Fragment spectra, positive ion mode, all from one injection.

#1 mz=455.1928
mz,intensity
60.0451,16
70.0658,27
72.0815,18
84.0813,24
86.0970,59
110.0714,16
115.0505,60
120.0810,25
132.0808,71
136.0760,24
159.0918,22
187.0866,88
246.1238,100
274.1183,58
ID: Likely NC(CO)C(=O)NC(Cc1c[nH]c2ccccc12)C(=O)NC(Cc1ccc(O)cc1)C(=O)O or a close isomer (C23H26N4O6, [M+H]+). Likely class: Polypeptides. RT 156 s.
Peak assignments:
- m/z 60.0451 C2H6NO+
- m/z 70.0658 C4H8N+
- m/z 72.0815 C4H10N+
- m/z 84.0813 C5H10N+
- m/z 86.0970 C5H12N+
- m/z 110.0714 C5H8N3+
- m/z 115.0505 C4H7N2O2+
- m/z 120.0810 C8H10N+
- m/z 132.0808 C9H10N+
- m/z 136.0760 C8H10NO+
- m/z 159.0918 C10H11N2+
- m/z 187.0866 C11H11N2O+
- m/z 246.1238 C13H16N3O2+
- m/z 274.1183 C14H16N3O3+
Candidates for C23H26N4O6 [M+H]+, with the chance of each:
- NC(CO)C(=O)NC(Cc1c[nH]c2ccccc12)C(=O)NC(Cc1ccc(O)cc1)C(=O)O (77%)
- something else (23%)

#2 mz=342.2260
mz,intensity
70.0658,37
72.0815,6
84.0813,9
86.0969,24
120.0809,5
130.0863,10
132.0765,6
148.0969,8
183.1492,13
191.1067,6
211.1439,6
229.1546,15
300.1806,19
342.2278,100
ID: Tentative formulas, best first: C18H32NO5+ 0.10. Neutral losses: C3H6 to 300.1806. Small ions: 148.0969 C6H14NO3+, 130.0863 C6H12NO2+, 120.0809 C8H10N+, 86.0969 C5H12N+, 84.0813 C5H10N+, 72.0815 C4H10N+, 70.0658 C4H8N+. Possible markers: 86.0969 (leucine or isoleucine immonium), 84.0813 (lysine or pipecolate immonium), 70.0658 (proline immonium). RT 158 s.

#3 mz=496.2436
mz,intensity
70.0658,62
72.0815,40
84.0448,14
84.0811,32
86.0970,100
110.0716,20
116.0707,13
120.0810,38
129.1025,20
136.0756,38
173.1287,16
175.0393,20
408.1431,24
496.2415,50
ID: Ion formula probably C27H34N3O6+. RT 159 s.
Peak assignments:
- m/z 70.0658 C4H8N+
- m/z 72.0815 C4H10N+
- m/z 84.0448 C4H6NO+
- m/z 84.0811 C5H10N+
- m/z 86.0970 C5H12N+
- m/z 110.0716 C5H8N3+
- m/z 116.0707 C5H10NO2+
- m/z 120.0810 C8H10N+
- m/z 129.1025 C6H13N2O+
- m/z 136.0756 C8H10NO+
- m/z 173.1287 C8H17N2O2+
- m/z 175.0393 C10H7O3+
- m/z 408.1431 C23H22NO6+
- m/z 496.2415 C27H34N3O6+ precursor
Candidates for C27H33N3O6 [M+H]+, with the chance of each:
- COc1c2ccc(c1OC)Oc1cc(ccc1O)C=CC(=O)NCCCNCCCCNC(=O)C=C2 (9%)
- COc1cc2cc(OC)c1C=CC(=O)NCCCCNCCCNC(=O)C=Cc1ccc(O)c(c1)O2 (5%)
- COc1cc2ccc1Oc1cc(cc(OC)c1O)C=CC(=O)NCCCCNCCCNC(=O)C=C2 (in silico) (4%)
- something else (82%)

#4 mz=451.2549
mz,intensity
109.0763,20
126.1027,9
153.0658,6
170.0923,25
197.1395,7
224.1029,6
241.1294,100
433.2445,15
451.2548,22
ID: Likely formula C22H34N4O6 ([M+H]+, ion C22H35N4O6+). RT 199 s.
Peak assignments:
- m/z 109.0763 C6H9N2+
- m/z 126.1027 C6H12N3+
- m/z 153.0658 C7H9N2O2+
- m/z 170.0923 C7H12N3O2+
- m/z 197.1395 C9H17N4O+
- m/z 224.1029 C10H14N3O3+
- m/z 241.1294 C10H17N4O3+
- m/z 433.2445 C22H33N4O5+
- m/z 451.2548 C22H35N4O6+ precursor

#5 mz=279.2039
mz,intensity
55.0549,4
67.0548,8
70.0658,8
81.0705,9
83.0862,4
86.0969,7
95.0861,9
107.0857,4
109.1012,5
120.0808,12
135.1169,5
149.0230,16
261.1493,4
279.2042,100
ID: Small ions: 109.1012 C8H13+, 95.0861 C7H11+, 86.0969 C5H12N+, 83.0862 C6H11+, 81.0705 C6H9+, 70.0658 C4H8N+, 67.0548 C5H7+, 55.0549 C4H7+. Possible markers: 86.0969 (leucine or isoleucine immonium), 70.0658 (proline immonium). RT 210 s.

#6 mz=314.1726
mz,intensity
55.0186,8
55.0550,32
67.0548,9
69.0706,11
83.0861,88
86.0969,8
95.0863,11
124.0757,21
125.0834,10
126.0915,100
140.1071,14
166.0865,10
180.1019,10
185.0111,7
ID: Small ions: 140.1071 C8H14NO+, 126.0915 C7H12NO+, 124.0757 C7H10NO+, 95.0863 C7H11+, 86.0969 C5H12N+, 83.0861 C6H11+, 69.0706 C5H9+, 67.0548 C5H7+, 55.0186 C3H3O+. RT 210 s.

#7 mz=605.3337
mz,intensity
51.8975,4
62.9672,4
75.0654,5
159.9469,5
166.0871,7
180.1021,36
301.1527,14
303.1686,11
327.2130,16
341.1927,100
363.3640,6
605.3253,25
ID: Ion formula probably C34H45N4O6+. Another ion of the same compound would help confirm this. RT 226 s.

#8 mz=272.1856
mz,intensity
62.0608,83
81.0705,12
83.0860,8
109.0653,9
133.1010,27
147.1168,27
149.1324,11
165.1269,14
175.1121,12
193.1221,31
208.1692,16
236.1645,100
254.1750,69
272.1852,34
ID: Tentatively the lipid NAE 12:2;O2 (C14H25NO4, [M+H]+). RT 229 s.
Peak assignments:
- m/z 62.0608 C2H8NO+
- m/z 81.0705 C6H9+
- m/z 83.0860 C6H11+
- m/z 109.0653 C7H9O+
- m/z 133.1010 C10H13+
- m/z 147.1168 C11H15+
- m/z 149.1324 C11H17+
- m/z 165.1269 C11H17O+
- m/z 175.1121 C12H15O+
- m/z 193.1221 C12H17O2+
- m/z 208.1692 C13H22NO+
- m/z 236.1645 C14H22NO2+
- m/z 254.1750 C14H24NO3+
- m/z 272.1852 C14H26NO4+ precursor

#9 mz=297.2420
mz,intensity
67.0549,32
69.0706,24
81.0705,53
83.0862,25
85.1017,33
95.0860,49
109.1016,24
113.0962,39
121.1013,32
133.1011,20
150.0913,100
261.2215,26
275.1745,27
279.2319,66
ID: Composition C18H33O3+; not identified further. RT 235 s.
Peak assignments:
- m/z 67.0549 C5H7+
- m/z 69.0706 C5H9+
- m/z 81.0705 C6H9+
- m/z 83.0862 C6H11+
- m/z 85.1017 C6H13+
- m/z 95.0860 C7H11+
- m/z 109.1016 C8H13+
- m/z 113.0962 C7H13O+
- m/z 121.1013 C9H13+
- m/z 133.1011 C10H13+
- m/z 261.2215 C18H29O+
- m/z 279.2319 C18H31O2+

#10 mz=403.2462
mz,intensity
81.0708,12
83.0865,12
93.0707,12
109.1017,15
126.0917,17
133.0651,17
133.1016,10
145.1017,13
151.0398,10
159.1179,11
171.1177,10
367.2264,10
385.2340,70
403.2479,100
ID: Neutral losses: 2 H2O to 367.2264. Small ions: 171.1177 C13H15+, 145.1017 C11H13+, 133.1016 C10H13+, 126.0917 C7H12NO+, 109.1017 C8H13+. RT 243 s.

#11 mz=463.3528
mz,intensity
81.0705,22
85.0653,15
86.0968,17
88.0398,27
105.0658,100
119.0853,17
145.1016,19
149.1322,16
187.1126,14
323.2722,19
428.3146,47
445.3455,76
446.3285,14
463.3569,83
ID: Neutral losses: NH3 to 446.3285. Small ions: 149.1322 C11H17+, 145.1016 C11H13+, 119.0853 C9H11+, 105.0658 C3H9N2O2+, 88.0398 C3H6NO2+, 86.0968 C5H12N+, 85.0653 C5H9O+, 81.0705 C6H9+. Possible markers: 86.0968 (leucine or isoleucine immonium). RT 254 s.

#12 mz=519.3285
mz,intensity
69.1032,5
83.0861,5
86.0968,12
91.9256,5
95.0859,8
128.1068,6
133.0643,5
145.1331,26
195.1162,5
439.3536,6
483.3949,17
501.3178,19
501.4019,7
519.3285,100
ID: Neutral losses: H2O to 501.3178. Small ions: 95.0859 C7H11+, 86.0968 C5H12N+, 83.0861 C6H11+. Possible markers: 86.0968 (leucine or isoleucine immonium). RT 258 s.

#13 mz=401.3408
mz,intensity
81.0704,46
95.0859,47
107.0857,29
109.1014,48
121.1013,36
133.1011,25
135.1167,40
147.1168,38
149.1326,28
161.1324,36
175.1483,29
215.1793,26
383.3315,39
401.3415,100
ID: Neutral losses: H2O to 383.3315. Small ions: 161.1324 C12H17+, 149.1326 C11H17+, 147.1168 C11H15+, 135.1167 C10H15+, 133.1011 C10H13+, 121.1013 C9H13+, 109.1014 C8H13+, 107.0857 C8H11+, 95.0859 C7H11+, 81.0704 C6H9+. RT 263 s.

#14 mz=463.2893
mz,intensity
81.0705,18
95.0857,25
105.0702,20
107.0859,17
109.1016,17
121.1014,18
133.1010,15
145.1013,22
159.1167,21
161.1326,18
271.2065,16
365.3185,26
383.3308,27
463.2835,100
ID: Small ions: 161.1326 C12H17+, 159.1167 C12H15+, 145.1013 C11H13+, 133.1010 C10H13+, 121.1014 C9H13+, 109.1016 C8H13+, 107.0859 C8H11+, 105.0702 C8H9+, 95.0857 C7H11+, 81.0705 C6H9+. RT 267 s.

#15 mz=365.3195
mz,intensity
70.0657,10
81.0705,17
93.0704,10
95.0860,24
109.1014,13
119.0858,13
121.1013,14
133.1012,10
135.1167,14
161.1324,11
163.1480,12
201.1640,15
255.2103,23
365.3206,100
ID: Small ions: 163.1480 C12H19+, 161.1324 C12H17+, 135.1167 C10H15+, 133.1012 C10H13+, 121.1013 C9H13+, 119.0858 C9H11+, 109.1014 C8H13+, 95.0860 C7H11+, 93.0704 C7H9+, 81.0705 C6H9+, 70.0657 C4H8N+. Possible markers: 70.0657 (proline immonium). RT 268 s.

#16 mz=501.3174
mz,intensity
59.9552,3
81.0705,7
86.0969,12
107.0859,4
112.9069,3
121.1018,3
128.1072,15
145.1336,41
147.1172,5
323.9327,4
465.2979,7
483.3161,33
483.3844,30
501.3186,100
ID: Neutral losses: 2 H2O to 465.2979. Small ions: 147.1172 C11H15+, 145.1336 C7H17N2O+, 128.1072 C7H14NO+, 121.1018 C9H13+, 107.0859 C8H11+, 86.0969 C5H12N+, 81.0705 C6H9+. Possible markers: 86.0969 (leucine or isoleucine immonium). RT 270 s.

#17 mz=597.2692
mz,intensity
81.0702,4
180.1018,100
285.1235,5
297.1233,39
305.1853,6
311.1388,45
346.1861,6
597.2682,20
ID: Ion formula probably C34H37N4O6+. A better scan would help confirm this. RT 285 s.
Peak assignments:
- m/z 81.0702 C6H9+
- m/z 180.1018 C10H14NO2+
- m/z 285.1235 C16H17N2O3+
- m/z 297.1233 C17H17N2O3+
- m/z 305.1853 C17H25N2O3+
- m/z 311.1388 C18H19N2O3+
- m/z 597.2682 C34H37N4O6+ precursor

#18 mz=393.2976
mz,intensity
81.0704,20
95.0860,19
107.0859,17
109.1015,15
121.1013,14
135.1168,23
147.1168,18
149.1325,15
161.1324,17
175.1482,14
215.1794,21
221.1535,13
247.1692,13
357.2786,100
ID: Likely Deoxycholic acid, CC(CCC(=O)O)C1CCC2C3CCC4CC(O)CCC4(C)C3CC(O)C12C or a close isomer (C24H40O4, [M+H]+). Likely class: Steroids and steroid derivatives. RT 294 s.
Peak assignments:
- m/z 81.0704 C6H9+
- m/z 95.0860 C7H11+
- m/z 107.0859 C8H11+
- m/z 109.1015 C8H13+
- m/z 121.1013 C9H13+
- m/z 135.1168 C10H15+
- m/z 147.1168 C11H15+
- m/z 149.1325 C11H17+
- m/z 161.1324 C12H17+
- m/z 175.1482 C13H19+
- m/z 215.1794 C16H23+
- m/z 221.1535 C14H21O2+
- m/z 247.1692 C16H23O2+
- m/z 357.2786 C24H37O2+
Candidates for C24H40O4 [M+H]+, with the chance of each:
- Deoxycholic acid, CC(CCC(=O)O)C1CCC2C3CCC4CC(O)CCC4(C)C3CC(O)C12C (38%)
- Hyodeoxycholic acid, CC(CCC(=O)O)C1CCC2C3CC(O)C4CC(O)CCC4(C)C3CCC12C (11%)
- ChenoDeoxyCholic acid, CC(CCC(=O)O)C1CCC2C3C(O)CC4CC(O)CCC4(C)C3CCC12C (11%)
- CC(CCC(=O)O)C1CCC2C3CCC4CC(O)CCC4(C)C3C(O)CC12C (4%)
- something else (36%)

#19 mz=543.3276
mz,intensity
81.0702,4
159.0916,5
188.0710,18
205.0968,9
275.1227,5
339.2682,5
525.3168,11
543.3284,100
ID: Tentative formulas, best first: C28H43N6O5+ 0.09. Neutral losses: H2O to 525.3168. Small ions: 159.0916 C10H11N2+, 81.0702 C6H9+. Possible markers: 159.0916 (tryptophan immonium). RT 298 s.

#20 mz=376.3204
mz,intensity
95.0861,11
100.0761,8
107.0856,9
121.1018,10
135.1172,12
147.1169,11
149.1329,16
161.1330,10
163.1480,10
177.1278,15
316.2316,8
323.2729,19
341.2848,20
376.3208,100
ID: [M+H]+ of C24H41NO2; a weak lead is CC(CCC(N)=O)C1CCC2C3CCC4CC(O)CCC4(C)C3CCC12C or something close to it. Likely class: Steroids and steroid derivatives. RT 304 s.
Peak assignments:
- m/z 95.0861 C7H11+
- m/z 100.0761 C5H10NO+
- m/z 107.0856 C8H11+
- m/z 121.1018 C9H13+
- m/z 135.1172 C10H15+
- m/z 147.1169 C11H15+
- m/z 149.1329 C11H17+
- m/z 161.1330 C12H17+
- m/z 163.1480 C12H19+
- m/z 177.1278 C12H17O+
- m/z 323.2729 C24H35+
- m/z 341.2848 C24H37O+
- m/z 376.3208 C24H42NO2+ precursor
Candidates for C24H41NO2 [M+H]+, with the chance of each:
- CC(CCC(N)=O)C1CCC2C3CCC4CC(O)CCC4(C)C3CCC12C (36%)
- CC(CCC(N)=O)C1CCC2C3C(O)CC4CCCCC4(C)C3CCC12C (13%)
- something else (51%)

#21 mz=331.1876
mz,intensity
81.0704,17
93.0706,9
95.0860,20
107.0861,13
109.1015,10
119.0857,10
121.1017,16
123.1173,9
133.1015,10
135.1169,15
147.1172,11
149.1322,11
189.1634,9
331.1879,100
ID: Ion formula probably C18H28NaO4+. RT 314 s.
Peak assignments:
- m/z 81.0704 C6H9+
- m/z 93.0706 C7H9+
- m/z 95.0860 C7H11+
- m/z 107.0861 C8H11+
- m/z 109.1015 C8H13+
- m/z 119.0857 C9H11+
- m/z 121.1017 C9H13+
- m/z 123.1173 C9H15+
- m/z 133.1015 C10H13+
- m/z 135.1169 C10H15+
- m/z 147.1172 C11H15+
- m/z 149.1322 C11H17+
- m/z 189.1634 C14H21+
- m/z 331.1879 C18H28NaO4+ precursor

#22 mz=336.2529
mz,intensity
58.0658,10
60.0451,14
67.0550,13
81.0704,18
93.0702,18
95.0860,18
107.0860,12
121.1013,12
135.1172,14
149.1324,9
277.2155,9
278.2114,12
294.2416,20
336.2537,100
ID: Composition C20H34NO3+; not identified further. RT 324 s.
Peak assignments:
- m/z 58.0658 C3H8N+
- m/z 60.0451 C2H6NO+
- m/z 67.0550 C5H7+
- m/z 81.0704 C6H9+
- m/z 93.0702 C7H9+
- m/z 95.0860 C7H11+
- m/z 107.0860 C8H11+
- m/z 121.1013 C9H13+
- m/z 135.1172 C10H15+
- m/z 149.1324 C11H17+
- m/z 277.2155 C18H29O2+
- m/z 278.2114 C17H28NO2+
- m/z 336.2537 C20H34NO3+ precursor

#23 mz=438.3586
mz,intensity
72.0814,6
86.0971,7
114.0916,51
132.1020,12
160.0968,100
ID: Likely formula C26H47NO4 ([M+H]+, ion C26H48NO4+). Likely class: Carboxylic acids and derivatives. RT 329 s.
Peak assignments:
- m/z 72.0814 C4H10N+
- m/z 86.0971 C5H12N+
- m/z 114.0916 C6H12NO+
- m/z 132.1020 C6H14NO2+
- m/z 160.0968 C7H14NO3+

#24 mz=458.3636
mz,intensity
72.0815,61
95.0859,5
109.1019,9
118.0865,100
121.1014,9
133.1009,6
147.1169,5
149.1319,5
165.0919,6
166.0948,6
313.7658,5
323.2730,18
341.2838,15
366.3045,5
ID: Likely valinolithocholic acid, CC(C)C(NC(=O)CCC(C)C1CCC2C3CCC4CC(O)CCC4(C)C3CCC12C)C(=O)O or a close isomer (C29H49NO4, [M+H-H2O]+). Likely class: Steroids and steroid derivatives. RT 329 s.
Peak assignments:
- m/z 72.0815 C4H10N+
- m/z 95.0859 C7H11+
- m/z 109.1019 C8H13+
- m/z 118.0865 C5H12NO2+
- m/z 121.1014 C9H13+
- m/z 133.1009 C10H13+
- m/z 147.1169 C11H15+
- m/z 149.1319 C11H17+
- m/z 165.0919 C10H13O2+
- m/z 323.2730 C24H35+
- m/z 341.2838 C24H37O+
Candidates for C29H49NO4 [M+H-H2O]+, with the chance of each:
- valinolithocholic acid, CC(C)C(NC(=O)CCC(C)C1CCC2C3CCC4CC(O)CCC4(C)C3CCC12C)C(=O)O (28%)
- something else (72%)

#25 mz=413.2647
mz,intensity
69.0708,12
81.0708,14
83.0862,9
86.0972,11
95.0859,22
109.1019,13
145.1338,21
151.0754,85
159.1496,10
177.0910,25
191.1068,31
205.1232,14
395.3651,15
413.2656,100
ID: Tentative formulas, best first: C21H37N2O6+ 0.38. Small ions: 159.1496 C8H19N2O+, 145.1338 C7H17N2O+, 109.1019 C8H13+, 95.0859 C7H11+, 86.0972 C5H12N+, 83.0862 C6H11+. RT 344 s.

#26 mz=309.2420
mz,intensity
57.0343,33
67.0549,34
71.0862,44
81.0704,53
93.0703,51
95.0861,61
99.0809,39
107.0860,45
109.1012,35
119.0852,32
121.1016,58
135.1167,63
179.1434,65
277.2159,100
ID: Probably FA 18:3;O methyl ester, C19H32O3, as [M+H]+. RT 371 s.
Peak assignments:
- m/z 57.0343 C3H5O+
- m/z 67.0549 C5H7+
- m/z 71.0862 C5H11+
- m/z 81.0704 C6H9+
- m/z 93.0703 C7H9+
- m/z 95.0861 C7H11+
- m/z 99.0809 C6H11O+
- m/z 107.0860 C8H11+
- m/z 109.1012 C8H13+
- m/z 119.0852 C9H11+
- m/z 121.1016 C9H13+
- m/z 135.1167 C10H15+
- m/z 179.1434 C12H19O+
- m/z 277.2159 C18H29O2+

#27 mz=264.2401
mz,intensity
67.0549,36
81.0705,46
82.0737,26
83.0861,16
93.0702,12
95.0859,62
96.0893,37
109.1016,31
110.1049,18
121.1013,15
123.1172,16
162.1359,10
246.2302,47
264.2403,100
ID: Tentatively the lipid FA 18:2 (C18H32O2, [M+H-H2O]+). The selected precursor is its M+1 isotope peak. RT 371 s.

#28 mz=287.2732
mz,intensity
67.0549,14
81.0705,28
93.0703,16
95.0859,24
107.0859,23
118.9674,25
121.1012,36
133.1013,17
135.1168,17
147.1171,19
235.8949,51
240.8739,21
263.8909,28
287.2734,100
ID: Ion formula probably C21H35+. RT 378 s.
Peak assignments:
- m/z 67.0549 C5H7+
- m/z 81.0705 C6H9+
- m/z 93.0703 C7H9+
- m/z 95.0859 C7H11+
- m/z 107.0859 C8H11+
- m/z 121.1012 C9H13+
- m/z 133.1013 C10H13+
- m/z 135.1168 C10H15+
- m/z 147.1171 C11H15+
- m/z 287.2734 C21H35+ precursor
Candidates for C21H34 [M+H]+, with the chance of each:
- CCC1(C)CCCC2(C)C3=C(C=C(C(C)C)CC3)CCC12 (14%)
- CCC1CCC2C3CCC4CCC=CC4(C)C3CCC12C (10%)
- CCC1CCC2C3=CCC4CCCCC4(C)C3CCC12C (5%)
- something else (71%)

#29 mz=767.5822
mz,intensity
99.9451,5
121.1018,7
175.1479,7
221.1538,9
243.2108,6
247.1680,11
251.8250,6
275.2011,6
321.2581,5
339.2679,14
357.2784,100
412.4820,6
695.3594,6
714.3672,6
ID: Likely formula C48H78O7 ([M+H]+, ion C48H79O7+). Likely class: Steroids and steroid derivatives. RT 430 s.
Peak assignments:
- m/z 121.1018 C9H13+
- m/z 175.1479 C13H19+
- m/z 221.1538 C14H21O2+
- m/z 243.2108 C18H27+
- m/z 275.2011 C18H27O2+
- m/z 321.2581 C24H33+
- m/z 339.2679 C24H35O+
- m/z 357.2784 C24H37O2+
Candidates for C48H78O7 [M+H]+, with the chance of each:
- CC(CCC(=O)OC1CCC2(C)C(C1)CC(O)C1C2CCC2(C)C(C(C)CCC(=O)O)CCC12)C1CCC2C3C(O)CC4CC(O)CCC4(C)C3CCC12C (10%)
- something else (90%)

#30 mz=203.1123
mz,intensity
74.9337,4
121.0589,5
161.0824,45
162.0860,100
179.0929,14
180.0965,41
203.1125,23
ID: Composition C10H12N5+; not identified further. The selected precursor is its M+1 isotope peak. RT 654 s.

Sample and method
Organism: Homo sapiens
MS platform: Q Exactive
Method: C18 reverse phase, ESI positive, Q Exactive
Clinical group: rheumatoid arthritis
Material: feces
Time: visit T3
Treatment: anti-inflammatory diet
Extract: methanol-water (1:1)
Data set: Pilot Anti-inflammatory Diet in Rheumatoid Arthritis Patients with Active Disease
Tags: rheumatoid arthritis, diet
